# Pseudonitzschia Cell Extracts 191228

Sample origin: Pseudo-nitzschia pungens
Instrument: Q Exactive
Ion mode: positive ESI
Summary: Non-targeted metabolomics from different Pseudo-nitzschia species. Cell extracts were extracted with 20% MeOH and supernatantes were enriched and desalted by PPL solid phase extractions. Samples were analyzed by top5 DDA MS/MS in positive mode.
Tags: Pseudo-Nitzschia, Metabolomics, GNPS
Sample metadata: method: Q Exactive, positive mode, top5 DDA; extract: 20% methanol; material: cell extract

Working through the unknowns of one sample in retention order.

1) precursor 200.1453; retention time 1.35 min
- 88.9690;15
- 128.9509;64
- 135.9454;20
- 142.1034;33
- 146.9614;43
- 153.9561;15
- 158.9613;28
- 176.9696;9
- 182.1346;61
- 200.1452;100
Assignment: Losses from the precursor: H2O to 182.1346. No confident formula. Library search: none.

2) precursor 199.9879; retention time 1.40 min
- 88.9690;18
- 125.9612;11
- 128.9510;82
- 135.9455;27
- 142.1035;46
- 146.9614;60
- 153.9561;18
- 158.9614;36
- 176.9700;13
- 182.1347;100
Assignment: Reads as inorganic or metal-containing ion. Estimated probability 0.80.

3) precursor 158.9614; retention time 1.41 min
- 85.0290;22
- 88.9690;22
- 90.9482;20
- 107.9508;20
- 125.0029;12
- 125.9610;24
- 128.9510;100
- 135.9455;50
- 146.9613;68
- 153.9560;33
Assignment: Reads as inorganic or metal-containing ion. Estimated probability 0.80.

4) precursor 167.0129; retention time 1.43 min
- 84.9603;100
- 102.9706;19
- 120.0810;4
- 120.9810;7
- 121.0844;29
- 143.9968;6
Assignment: Reads as inorganic or metal-containing ion. A better scan would help confirm this. Estimated probability 0.78.

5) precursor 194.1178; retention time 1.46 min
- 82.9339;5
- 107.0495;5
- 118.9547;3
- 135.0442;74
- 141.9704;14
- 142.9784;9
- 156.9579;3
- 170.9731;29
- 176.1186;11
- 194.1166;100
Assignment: Ion formula probably C11H16NO2+. This spectrum alone may not be enough to confirm it. Estimated probability 0.76.
Peak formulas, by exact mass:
  107.0495 C7H7O+ (loss of C4H9NO)
  135.0442 C8H7O2+ (loss of C3H9N)
  194.1166 C11H16NO2+ (precursor)

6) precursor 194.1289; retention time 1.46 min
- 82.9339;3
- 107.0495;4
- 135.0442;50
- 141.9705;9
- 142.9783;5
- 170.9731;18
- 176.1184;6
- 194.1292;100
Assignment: Ion formula probably C10H16N3O+. This spectrum alone may not be enough to confirm it.

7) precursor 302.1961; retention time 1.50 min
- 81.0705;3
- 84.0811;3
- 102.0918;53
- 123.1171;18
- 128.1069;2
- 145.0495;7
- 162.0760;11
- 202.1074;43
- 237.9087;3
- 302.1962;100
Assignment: Tentatively CC1(C)CC(OC(=O)CCC(=O)O)CC(C)(C)N1CCO or a related isomer (C15H27NO5, [M+H]+). Estimated probability 0.51.
Ranked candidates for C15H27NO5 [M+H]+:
  CC1(C)CC(O)CC(C)(C)N1CCOC(=O)CCC(=O)O, p=0.30
  CC1(C)CC(OC(=O)CCC(=O)O)CC(C)(C)N1CCO, p=0.30
  other, p=0.40
Peak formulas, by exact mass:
  81.0705 C6H9+
  84.0811 C5H10N+
  102.0918 C5H12NO+
  123.1171 C9H15+
  128.1069 C7H14NO+
  145.0495 C6H9O4+
  162.0760 C6H12NO4+
  202.1074 C9H16NO4+
  302.1962 C15H28NO5+ (precursor)

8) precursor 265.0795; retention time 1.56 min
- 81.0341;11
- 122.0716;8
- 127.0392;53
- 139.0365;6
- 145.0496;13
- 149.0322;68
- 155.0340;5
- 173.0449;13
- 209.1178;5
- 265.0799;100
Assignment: Tentatively Thymidine, Cc1cn(C2CC(O)C(CO)O2)c(=O)[nH]c1=O (C10H14N2O5, [M+Na]+). Estimated probability 0.61.
Ranked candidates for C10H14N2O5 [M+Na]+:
  Thymidine, Cc1cn(C2CC(O)C(CO)O2)c(=O)[nH]c1=O, p=0.61
  other, p=0.39
Peak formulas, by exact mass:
  81.0341 C5H5O+
  127.0392 C6H7O3+
  139.0365 C5H8NaO3+
  145.0496 C6H9O4+
  149.0322 C5H6N2NaO2+
  155.0340 C7H7O4+
  173.0449 C7H9O5+ (loss of C3H5N2Na)
  265.0799 C10H14N2NaO5+ (precursor)

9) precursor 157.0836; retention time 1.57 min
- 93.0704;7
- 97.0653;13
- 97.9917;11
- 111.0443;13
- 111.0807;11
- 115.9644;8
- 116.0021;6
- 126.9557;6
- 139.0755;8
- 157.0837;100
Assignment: By mass alone: 111.0443 C6H7O2+. No confident formula. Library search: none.

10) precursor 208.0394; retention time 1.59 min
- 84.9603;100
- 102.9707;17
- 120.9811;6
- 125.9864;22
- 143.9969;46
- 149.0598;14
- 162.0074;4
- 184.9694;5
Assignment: Probably not a sample metabolite as such: calcium adduct ion, CaC7H10N3O2+. Estimated probability 0.80.

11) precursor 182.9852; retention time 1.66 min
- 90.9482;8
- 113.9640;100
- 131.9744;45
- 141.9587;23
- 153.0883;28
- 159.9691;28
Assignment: Reads as inorganic or metal-containing ion. Estimated probability 0.80.

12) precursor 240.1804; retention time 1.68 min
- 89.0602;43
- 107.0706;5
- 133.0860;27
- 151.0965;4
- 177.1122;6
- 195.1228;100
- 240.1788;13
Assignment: [M+NH4]+ of C10H22O5, probably 3,6,9,12-Tetraoxatetradecan-1-ol, CCOCCOCCOCCOCCO. Class: Organooxygen compounds. Estimated probability 0.73.
Ranked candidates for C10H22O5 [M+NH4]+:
  3,6,9,12-Tetraoxatetradecan-1-ol, CCOCCOCCOCCOCCO, p=0.73
  other, p=0.27
Peak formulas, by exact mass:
  89.0602 C4H9O2+
  107.0706 C4H11O3+ (*OCCOCCO)
  151.0965 C6H15O4+ (*OCCOCCOCCO)
  177.1122 C8H17O4+ (loss of C2H9NO)
  195.1228 C8H19O5+ (loss of C2H7N)
  240.1788 C10H26NO5+ (precursor)

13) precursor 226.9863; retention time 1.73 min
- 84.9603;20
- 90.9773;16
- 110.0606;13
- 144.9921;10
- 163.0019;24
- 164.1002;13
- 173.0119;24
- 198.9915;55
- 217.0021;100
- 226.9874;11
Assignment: Reads as metal adduct ion. Estimated probability 0.67.

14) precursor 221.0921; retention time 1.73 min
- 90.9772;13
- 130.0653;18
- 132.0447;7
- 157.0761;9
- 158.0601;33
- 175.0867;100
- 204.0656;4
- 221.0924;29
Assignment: Tentatively Oxindolylalanine, NC(CC1C(=O)Nc2ccccc21)C(=O)O (C11H12N2O3, [M+H]+). Class: Indoles and derivatives. Estimated probability 0.64.
Ranked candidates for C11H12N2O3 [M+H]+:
  Oxindolylalanine, NC(CC1C(=O)Nc2ccccc21)C(=O)O, p=0.64
  O=C(O)C1CC2c3ccccc3NOC2N1, p=0.04
  2-(3-amino-2-oxo-3,4-dihydro-1H-quinolin-4-yl)acetic acid, NC1C(=O)Nc2ccccc2C1CC(=O)O, p=0.04
  O=C(O)C1CC2(O)c3ccccc3NC2N1, p=0.03
  other, p=0.25
Peak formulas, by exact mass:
  130.0653 C9H8N+ (loss of C2H5NO3)
  132.0447 C8H6NO+ (loss of C3H7NO2)
  157.0761 C10H9N2+ (loss of CH2O2 + H2O)
  158.0601 C10H8NO+ (loss of CH5NO2)
  175.0867 C10H11N2O+ (loss of CH2O2)
  204.0656 C11H10NO3+ (loss of NH3)
  221.0924 C11H13N2O3+ (precursor)

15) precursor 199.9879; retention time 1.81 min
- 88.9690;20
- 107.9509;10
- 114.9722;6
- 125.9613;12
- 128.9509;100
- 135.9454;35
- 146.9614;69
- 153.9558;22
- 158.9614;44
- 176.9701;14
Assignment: Reads as inorganic or metal-containing ion. Estimated probability 0.80.

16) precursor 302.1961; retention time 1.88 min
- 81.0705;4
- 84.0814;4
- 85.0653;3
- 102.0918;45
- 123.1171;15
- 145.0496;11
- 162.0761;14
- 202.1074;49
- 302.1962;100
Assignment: Tentatively CC1(C)CC(O)CC(C)(C)N1CCOC(=O)CCC(=O)O (C15H27NO5, [M+H]+). Estimated probability 0.59.
Ranked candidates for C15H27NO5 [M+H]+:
  CC1(C)CC(O)CC(C)(C)N1CCOC(=O)CCC(=O)O, p=0.59
  CC1(C)CC(OC(=O)CCC(=O)O)CC(C)(C)N1CCO, p=0.05
  other, p=0.36
Peak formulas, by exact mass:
  81.0705 C6H9+
  84.0814 C5H10N+
  85.0653 C5H9O+
  102.0918 C5H12NO+
  123.1171 C9H15+
  145.0496 C6H9O4+
  162.0761 C6H12NO4+
  202.1074 C9H16NO4+
  302.1962 C15H28NO5+ (precursor)

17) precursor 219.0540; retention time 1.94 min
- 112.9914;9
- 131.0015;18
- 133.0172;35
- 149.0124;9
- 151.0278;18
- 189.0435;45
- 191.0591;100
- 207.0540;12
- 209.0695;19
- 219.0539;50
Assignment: Probably not a sample metabolite as such: calcium adduct ion, CaC7H15O5+. Estimated probability 0.96.

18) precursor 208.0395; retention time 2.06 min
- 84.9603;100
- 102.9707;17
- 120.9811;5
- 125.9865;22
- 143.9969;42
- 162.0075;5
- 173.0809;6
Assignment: Probably not a sample metabolite as such: calcium adduct ion, CaC7H10N3O2+. Estimated probability 0.80.

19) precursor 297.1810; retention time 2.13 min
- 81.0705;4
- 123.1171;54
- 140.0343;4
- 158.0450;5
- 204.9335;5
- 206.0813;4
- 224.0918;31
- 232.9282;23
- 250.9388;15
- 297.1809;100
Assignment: Ion formula probably C15H25N2O4+. This spectrum alone may not be enough to confirm it. Estimated probability 0.76.
Peak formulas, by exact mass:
  81.0705 C6H9+
  123.1171 C9H15+
  140.0343 C6H6NO3+
  158.0450 C6H8NO4+
  224.0918 C11H14NO4+ (loss of C4H11N)
  297.1809 C15H25N2O4+ (precursor)

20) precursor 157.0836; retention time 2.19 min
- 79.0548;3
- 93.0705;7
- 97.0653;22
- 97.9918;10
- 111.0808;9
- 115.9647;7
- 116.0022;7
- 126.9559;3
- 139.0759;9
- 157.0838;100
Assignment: No confident formula. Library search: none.

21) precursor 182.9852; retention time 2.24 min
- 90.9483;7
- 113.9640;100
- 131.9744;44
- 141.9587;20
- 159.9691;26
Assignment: Reads as inorganic or metal-containing ion. Estimated probability 0.80.

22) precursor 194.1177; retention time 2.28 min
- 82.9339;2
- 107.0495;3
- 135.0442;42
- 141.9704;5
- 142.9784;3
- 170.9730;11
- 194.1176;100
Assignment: Ion formula probably C11H16NO2+. This spectrum alone may not be enough to confirm it. Estimated probability 0.76.
Peak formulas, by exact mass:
  107.0495 C7H7O+ (loss of C4H9NO)
  135.0442 C8H7O2+ (loss of C3H9N)
  194.1176 C11H16NO2+ (precursor)

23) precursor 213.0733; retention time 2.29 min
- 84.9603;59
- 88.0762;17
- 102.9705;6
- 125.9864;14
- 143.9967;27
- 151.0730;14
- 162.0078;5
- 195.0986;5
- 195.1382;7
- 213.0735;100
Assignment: Ion formula probably C8H14NaO5+. This spectrum alone may not be enough to confirm it.

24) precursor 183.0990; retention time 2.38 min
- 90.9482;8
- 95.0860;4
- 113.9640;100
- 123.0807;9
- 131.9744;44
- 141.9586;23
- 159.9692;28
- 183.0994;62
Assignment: Reads as inorganic or metal-containing ion. A better scan would help confirm this. Estimated probability 0.78.

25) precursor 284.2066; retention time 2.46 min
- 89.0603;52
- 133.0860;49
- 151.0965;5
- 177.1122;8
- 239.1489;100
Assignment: Tentatively 3,6,9,12,15-Pentaoxaheptadecan-1-ol, CCOCCOCCOCCOCCOCCO (C12H26O6, [M+NH4]+). Class: Organooxygen compounds. Estimated probability 0.55.
Ranked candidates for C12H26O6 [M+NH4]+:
  3,6,9,12,15-Pentaoxaheptadecan-1-ol, CCOCCOCCOCCOCCOCCO, p=0.55
  other, p=0.45
Peak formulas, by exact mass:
  89.0603 C4H9O2+
  133.0860 C6H13O3+
  151.0965 C6H15O4+
  239.1489 C10H23O6+ (loss of C2H7N)

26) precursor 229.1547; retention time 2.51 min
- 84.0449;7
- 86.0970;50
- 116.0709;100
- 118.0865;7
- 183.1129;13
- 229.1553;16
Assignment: Tentatively H-Ile-Pro-OH, CCC(C)C(N)C(=O)N1CCCC1C(=O)O or a related isomer (C11H20N2O3, [M+H]+). Class: Carboxylic acids and derivatives. Estimated probability 0.50.
Ranked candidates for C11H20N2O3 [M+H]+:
  H-Ile-Pro-OH, CCC(C)C(N)C(=O)N1CCCC1C(=O)O, p=0.18
  Leucylproline, CC(C)CC(N)C(=O)N1CCCC1C(=O)O, p=0.14
  other, p=0.68
Peak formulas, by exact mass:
  84.0449 C4H6NO+
  86.0970 C5H12N+
  116.0709 C5H10NO2+
  118.0865 C5H12NO2+
  183.1129 C9H15N2O2+ (loss of C2H6O)
  229.1553 C11H21N2O3+ (precursor)

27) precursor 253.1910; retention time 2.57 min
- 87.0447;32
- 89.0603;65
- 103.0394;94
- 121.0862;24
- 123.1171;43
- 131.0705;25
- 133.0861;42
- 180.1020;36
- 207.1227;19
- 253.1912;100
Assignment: The ion is C14H25N2O2+. A better scan would help confirm this.

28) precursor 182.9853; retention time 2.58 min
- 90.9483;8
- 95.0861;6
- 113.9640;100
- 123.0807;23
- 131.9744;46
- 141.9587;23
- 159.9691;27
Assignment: Reads as inorganic or metal-containing ion. A better scan would help confirm this. Estimated probability 0.78.

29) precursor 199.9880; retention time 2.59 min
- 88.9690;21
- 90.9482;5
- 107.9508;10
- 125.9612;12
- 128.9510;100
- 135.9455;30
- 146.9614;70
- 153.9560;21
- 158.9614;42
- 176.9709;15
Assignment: Reads as inorganic or metal-containing ion. Estimated probability 0.80.

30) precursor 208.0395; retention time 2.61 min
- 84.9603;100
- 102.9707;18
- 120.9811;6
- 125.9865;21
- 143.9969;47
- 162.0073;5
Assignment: Probably not a sample metabolite as such: calcium adduct ion, CaC7H10N3O2+. Estimated probability 0.80.
